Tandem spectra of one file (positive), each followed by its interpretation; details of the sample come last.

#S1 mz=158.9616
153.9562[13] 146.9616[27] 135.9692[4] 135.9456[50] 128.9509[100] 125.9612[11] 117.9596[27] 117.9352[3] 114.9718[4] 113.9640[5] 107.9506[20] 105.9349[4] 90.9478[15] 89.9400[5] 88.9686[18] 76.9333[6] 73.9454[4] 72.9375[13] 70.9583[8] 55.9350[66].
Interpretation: Likely inorganic or metal-containing ion. Confidence 0.80. It comes off at 15.0 min.

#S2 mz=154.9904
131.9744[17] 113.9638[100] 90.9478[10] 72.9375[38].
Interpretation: Likely inorganic or metal-containing ion. Confidence 0.80. It comes off at 15.0 min.

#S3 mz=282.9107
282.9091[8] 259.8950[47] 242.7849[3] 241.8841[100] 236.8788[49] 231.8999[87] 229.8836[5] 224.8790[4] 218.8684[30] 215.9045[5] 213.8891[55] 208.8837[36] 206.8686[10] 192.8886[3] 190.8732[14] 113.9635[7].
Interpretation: Likely inorganic or metal-containing ion. Confidence 0.80. It comes off at 15.0 min.

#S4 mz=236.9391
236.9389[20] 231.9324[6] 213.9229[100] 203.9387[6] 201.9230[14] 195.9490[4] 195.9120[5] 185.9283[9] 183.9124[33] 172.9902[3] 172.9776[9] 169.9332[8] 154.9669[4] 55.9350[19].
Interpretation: Likely inorganic or metal-containing ion. Confidence 0.80. It comes off at 15.0 min.

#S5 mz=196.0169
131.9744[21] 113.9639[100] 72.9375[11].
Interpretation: Likely inorganic or metal-containing ion. Confidence 0.80. It comes off at 15.0 min.

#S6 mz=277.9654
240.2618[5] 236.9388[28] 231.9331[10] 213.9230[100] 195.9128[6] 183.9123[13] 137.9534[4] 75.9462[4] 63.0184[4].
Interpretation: Likely inorganic or metal-containing ion. Confidence 0.80. It comes off at 15.0 min.

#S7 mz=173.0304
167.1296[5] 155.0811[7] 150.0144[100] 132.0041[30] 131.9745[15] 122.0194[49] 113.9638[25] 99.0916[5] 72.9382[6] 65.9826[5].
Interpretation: Likely inorganic or metal-containing ion. This scan alone may not settle the call. Confidence 0.78. It comes off at 15.0 min.

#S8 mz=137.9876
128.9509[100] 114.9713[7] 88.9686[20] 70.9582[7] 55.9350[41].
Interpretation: Likely inorganic or metal-containing ion. Confidence 0.80. It comes off at 15.0 min.

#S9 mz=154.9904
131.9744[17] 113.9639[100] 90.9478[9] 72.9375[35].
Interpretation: Likely inorganic or metal-containing ion. Confidence 0.80. It comes off at 15.1 min.

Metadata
Mass spectrometer: Q Exactive
Study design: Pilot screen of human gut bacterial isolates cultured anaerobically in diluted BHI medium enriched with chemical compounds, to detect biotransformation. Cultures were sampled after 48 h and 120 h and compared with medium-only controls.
Sample metadata: method: C18 reverse phase, positive mode, Q Exactive; run type: blank
Title: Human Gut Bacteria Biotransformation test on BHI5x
